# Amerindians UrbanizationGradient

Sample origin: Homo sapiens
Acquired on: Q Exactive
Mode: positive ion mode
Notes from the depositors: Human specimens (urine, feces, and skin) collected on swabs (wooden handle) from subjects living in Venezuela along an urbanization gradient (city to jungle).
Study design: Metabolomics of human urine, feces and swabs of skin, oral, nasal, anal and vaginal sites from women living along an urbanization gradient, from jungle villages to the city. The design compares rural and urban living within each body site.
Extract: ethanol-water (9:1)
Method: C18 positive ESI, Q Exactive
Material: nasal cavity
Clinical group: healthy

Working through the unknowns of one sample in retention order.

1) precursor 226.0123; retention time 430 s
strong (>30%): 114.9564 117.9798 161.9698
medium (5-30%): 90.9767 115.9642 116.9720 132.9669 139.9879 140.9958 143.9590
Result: Likely inorganic or metal-containing ion. Confidence 0.80.

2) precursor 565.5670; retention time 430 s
strong (>30%): 281.2947 [C18H37N2+] 282.2787 [C18H36NO+] 310.3096 [C20H40NO+]
medium (5-30%): 283.2822 299.3053 [C18H39N2O+] 309.3260 [C20H41N2+] 311.3130 327.3369 [C20H43N2O+] 565.5654 [C36H73N2O2+ (precursor)]
weak (<5%): 89.0597
Result: [M+H]+ of C36H72N2O2; probably N-[2-(hexadecanoylamino)ethyl]octadecanamide, CCCCCCCCCCCCCCCCCC(=O)NCCNC(=O)CCCCCCCCCCCCCCC or a near isomer. Likely class: Fatty Acyls. Confidence 0.73.
Chance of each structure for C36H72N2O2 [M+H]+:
  N-[2-(hexadecanoylamino)ethyl]octadecanamide, CCCCCCCCCCCCCCCCCC(=O)NCCNC(=O)CCCCCCCCCCCCCCC: 0.73
  other: 0.27

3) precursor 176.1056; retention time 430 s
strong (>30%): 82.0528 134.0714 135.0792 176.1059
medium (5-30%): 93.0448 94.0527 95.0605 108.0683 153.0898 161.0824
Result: Low-mass fragments fit 134.0714 C7H8N3+.

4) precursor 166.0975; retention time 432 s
strong (>30%): 122.0713 [C6H8N3+] 124.0871 [C6H10N3+] 125.0823 166.0976 [C8H12N3O+ (precursor)]
medium (5-30%): 83.0606 [C4H7N2+] 107.0606 [C6H7N2+] 148.0869 [C8H10N3+]
weak (<5%): 59.0609 109.0761 [C6H9N2+] 125.9724
Result: Ion C8H12N3O+, likely [M+H]+ of C8H11N3O; structure open. Confidence 0.87.
Chance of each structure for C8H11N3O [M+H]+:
  N-[(2-methylpyrimidin-4-yl)methyl]acetamide, CC(=O)NCc1ccnc(C)n1: 0.05
  CC(=O)Cc1cnc(C)nc1N (in silico): 0.05
  Cc1ncc(CCC=O)c(N)n1 (in silico): 0.03
  other: 0.87

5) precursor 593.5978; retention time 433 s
strong (>30%): 310.3098 [C20H40NO+]
medium (5-30%): 309.3258 [C20H41N2+] 327.3370 [C20H43N2O+]
weak (<5%): 311.3135 593.5998 [C38H77N2O2+ (precursor)]
Result: [M+H]+ of C38H76N2O2; probably CCCCCCCCCCCCCCCCCC(=O)NCCNC(=O)CCCCCCCCCCCCCCCCC or a near isomer. Likely class: Fatty Acyls. Confidence 0.75.
Chance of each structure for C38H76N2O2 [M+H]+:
  CCCCCCCCCCCCCCCCCC(=O)NCCNC(=O)CCCCCCCCCCCCCCCCC: 0.75
  other: 0.25

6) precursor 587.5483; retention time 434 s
strong (>30%): 587.5493 [C36H72N2NaO2+ (precursor)]
medium (5-30%): 57.0340 [C3H5O+] 59.0497 [C3H7O+] 117.0912 [C6H13O2+]
weak (<5%): 81.0314 [C3H6NaO+] 87.0441 [C4H7O2+] 115.0755 [C6H11O2+] 175.1331 233.1753 283.2635 [C18H35O2+]
Result: Tentative composition C36H72N2NaO2+. This ion alone may not settle the call. Confidence 0.63.

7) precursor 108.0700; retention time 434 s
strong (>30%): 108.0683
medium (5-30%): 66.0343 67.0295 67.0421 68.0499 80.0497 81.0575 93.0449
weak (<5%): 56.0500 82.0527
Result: Low-mass fragments fit 93.0449 C5H5N2+, 80.0497 C5H6N+, 68.0499 C4H6N+, 67.0295 C3H3N2+, 66.0343 C4H4N+.

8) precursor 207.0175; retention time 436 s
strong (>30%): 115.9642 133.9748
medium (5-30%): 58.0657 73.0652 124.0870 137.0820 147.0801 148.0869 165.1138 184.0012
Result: Likely inorganic or metal-containing ion. This scan alone may not settle the call. Confidence 0.78.

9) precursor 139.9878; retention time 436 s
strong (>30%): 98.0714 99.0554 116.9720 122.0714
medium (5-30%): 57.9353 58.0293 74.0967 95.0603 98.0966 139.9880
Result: Likely inorganic or metal-containing ion. This scan alone may not settle the call. Confidence 0.78.

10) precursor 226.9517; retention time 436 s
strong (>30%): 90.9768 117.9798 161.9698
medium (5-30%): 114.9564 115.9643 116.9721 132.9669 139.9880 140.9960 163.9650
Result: Likely inorganic or metal-containing ion. Confidence 0.80.

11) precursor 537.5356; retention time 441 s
strong (>30%): 281.2948 [C18H37N2+] 282.2787 [C18H36NO+]
medium (5-30%): 111.0439 [C6H7O2+] 283.2841 299.3051 [C18H39N2O+] 537.5320 [C34H69N2O2+ (precursor)]
weak (<5%): 71.0858 133.1016 179.1073 [C11H15O2+] 264.2677 [C18H34N+]
Result: [M+H]+ of C34H68N2O2; a weak lead is N-[2-(hexadecanoylamino)ethyl]hexadecanamide, CCCCCCCCCCCCCCCC(=O)NCCNC(=O)CCCCCCCCCCCCCCC or something close to it. Likely class: Fatty Acyls. Confidence 0.67.
Chance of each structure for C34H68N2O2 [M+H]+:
  N-[2-(hexadecanoylamino)ethyl]hexadecanamide, CCCCCCCCCCCCCCCC(=O)NCCNC(=O)CCCCCCCCCCCCCCC: 0.67
  other: 0.33

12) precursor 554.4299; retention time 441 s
strong (>30%): 57.0704 [C4H9+] 71.0859 [C5H11+] 73.0288 [C3H5O2+] 85.1013 [C6H13+] 89.0597 [C4H9O2+] 133.0860 [C6H13O3+] 264.2681 [C18H34N+]
medium (5-30%): 57.0339 [C3H5O+] 59.0496 [C3H7O+] 327.2013 [C14H31O8+]
Result: Tentative composition C28H60NO9+. This scan alone may not settle the call. Confidence 0.56.

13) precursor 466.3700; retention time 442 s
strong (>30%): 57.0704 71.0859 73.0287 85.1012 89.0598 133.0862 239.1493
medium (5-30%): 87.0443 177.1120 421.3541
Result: Low-mass fragments fit 133.0862 C6H13O3+, 89.0598 C4H9O2+, 87.0443 C4H7O2+, 85.1012 C6H13+, 73.0287 C3H5O2+, 71.0859 C5H11+, 57.0704 C4H9+. Often a marker: 133.0862 (polyethylene glycol unit), 89.0598 (polyethylene glycol unit); isomers are possible.

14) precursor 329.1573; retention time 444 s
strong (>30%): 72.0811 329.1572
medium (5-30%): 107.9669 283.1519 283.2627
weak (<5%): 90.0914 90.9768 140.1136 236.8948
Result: Tentative composition C14H26NaO7+. This ion alone may not settle the call.

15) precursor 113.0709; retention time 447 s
strong (>30%): 83.0606 [C4H7N2+] 113.0710 [C5H9N2O+ (precursor)]
medium (5-30%): 54.0344 [C3H4N+] 69.0451 [C3H5N2+] 70.0655 [C4H8N+] 71.0607 [C3H7N2+] 72.0812 95.0603 [C5H7N2+] 96.0808
weak (<5%): 89.0019
Result: Ion C5H9N2O+, likely [M+H]+ of C5H8N2O; structure open. Confidence 0.77.
